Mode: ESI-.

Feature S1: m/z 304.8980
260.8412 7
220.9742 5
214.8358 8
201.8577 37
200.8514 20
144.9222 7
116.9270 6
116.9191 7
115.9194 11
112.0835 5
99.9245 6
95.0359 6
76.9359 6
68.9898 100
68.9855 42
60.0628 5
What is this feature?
Likely inorganic or metal-containing ion. Retention time: 2.8 min. CE 21.5.

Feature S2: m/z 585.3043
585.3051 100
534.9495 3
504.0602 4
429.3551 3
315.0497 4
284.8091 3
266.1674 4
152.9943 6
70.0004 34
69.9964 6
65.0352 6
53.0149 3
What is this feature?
Ion formula probably C26H50O12P-. This scan alone may not settle the call. Retention time: 2.8 min. CE 21.5.

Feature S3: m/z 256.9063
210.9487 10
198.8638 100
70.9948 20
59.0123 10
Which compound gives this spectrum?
Likely inorganic or metal-containing ion. This scan alone may not settle the call. Retention time: 2.8 min. CE 21.5.

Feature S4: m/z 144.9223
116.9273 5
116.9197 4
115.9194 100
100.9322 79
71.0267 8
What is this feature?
Likely inorganic or metal-containing ion. Retention time: 2.8 min. CE 21.5.

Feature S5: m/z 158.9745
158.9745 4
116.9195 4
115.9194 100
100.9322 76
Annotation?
Likely inorganic or metal-containing ion. Retention time: 2.8 min. CE 21.5.

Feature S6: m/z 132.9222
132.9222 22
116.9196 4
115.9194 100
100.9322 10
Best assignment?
Likely inorganic or metal-containing ion. This scan alone may not settle the call. Retention time: 2.8 min. CE 21.5.

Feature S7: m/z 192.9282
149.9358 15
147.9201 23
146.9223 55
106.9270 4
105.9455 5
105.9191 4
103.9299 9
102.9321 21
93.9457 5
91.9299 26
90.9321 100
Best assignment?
Likely inorganic or metal-containing ion. Retention time: 2.8 min. CE 21.5.

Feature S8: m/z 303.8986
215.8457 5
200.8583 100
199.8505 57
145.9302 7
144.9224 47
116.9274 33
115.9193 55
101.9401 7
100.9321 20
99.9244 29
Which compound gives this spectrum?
Likely inorganic or metal-containing ion. Retention time: 2.8 min. CE 21.5.

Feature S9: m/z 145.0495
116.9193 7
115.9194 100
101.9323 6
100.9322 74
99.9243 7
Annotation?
Likely inorganic or metal-containing ion. The spectrum may be mixed. Retention time: 2.8 min. CE 21.5.

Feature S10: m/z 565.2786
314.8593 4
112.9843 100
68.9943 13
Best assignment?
Ion formula probably C31H42NaO8-. Another ion of the same compound would help confirm this. Retention time: 2.8 min. CE 21.5.

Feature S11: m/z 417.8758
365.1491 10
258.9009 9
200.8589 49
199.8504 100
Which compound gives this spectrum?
Likely inorganic or metal-containing ion. Retention time: 2.9 min. CE 21.5.

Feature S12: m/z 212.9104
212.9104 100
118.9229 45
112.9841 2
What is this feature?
Likely inorganic or metal-containing ion. Retention time: 2.9 min. CE 21.5.

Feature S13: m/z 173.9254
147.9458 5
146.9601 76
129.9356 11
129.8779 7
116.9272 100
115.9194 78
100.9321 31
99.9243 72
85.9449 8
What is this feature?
Likely inorganic or metal-containing ion. Retention time: 2.9 min. CE 21.5.

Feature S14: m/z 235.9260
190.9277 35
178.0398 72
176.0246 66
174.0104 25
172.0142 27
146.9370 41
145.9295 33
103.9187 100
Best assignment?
Likely inorganic or metal-containing ion. Retention time: 2.9 min. CE 21.5.

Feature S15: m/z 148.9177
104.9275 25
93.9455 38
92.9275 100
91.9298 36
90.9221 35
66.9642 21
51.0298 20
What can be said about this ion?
Likely inorganic or metal-containing ion. Retention time: 2.9 min. CE 21.5.

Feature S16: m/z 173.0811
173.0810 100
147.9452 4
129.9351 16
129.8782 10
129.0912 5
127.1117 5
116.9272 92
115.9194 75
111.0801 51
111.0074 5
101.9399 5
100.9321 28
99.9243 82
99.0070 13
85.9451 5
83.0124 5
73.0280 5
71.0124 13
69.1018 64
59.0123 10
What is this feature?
Likely inorganic or metal-containing ion. Retention time: 2.9 min. CE 21.5.

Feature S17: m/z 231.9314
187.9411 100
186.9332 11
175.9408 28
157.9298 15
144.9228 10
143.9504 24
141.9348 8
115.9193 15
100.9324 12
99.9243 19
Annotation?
Likely inorganic or metal-containing ion. Retention time: 2.9 min. CE 21.5.

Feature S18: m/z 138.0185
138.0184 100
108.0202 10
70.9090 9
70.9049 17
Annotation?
Likely inorganic or metal-containing ion. This scan alone may not settle the call. Retention time: 2.9 min. CE 21.5.

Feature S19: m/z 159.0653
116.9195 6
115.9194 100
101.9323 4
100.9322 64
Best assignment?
Likely inorganic or metal-containing ion. The spectrum may be mixed. Retention time: 2.9 min. CE 21.5.

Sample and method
Species: Solanum lycopersicum
Acquired on: Thermo Q Exactive Plus Orbitrap
Material: roots
Extract: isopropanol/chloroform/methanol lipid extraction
Treatment: hypoxia (48 h waterlogging)
Method: C30 reversed phase, negative mode
Strain: Moneymaker
This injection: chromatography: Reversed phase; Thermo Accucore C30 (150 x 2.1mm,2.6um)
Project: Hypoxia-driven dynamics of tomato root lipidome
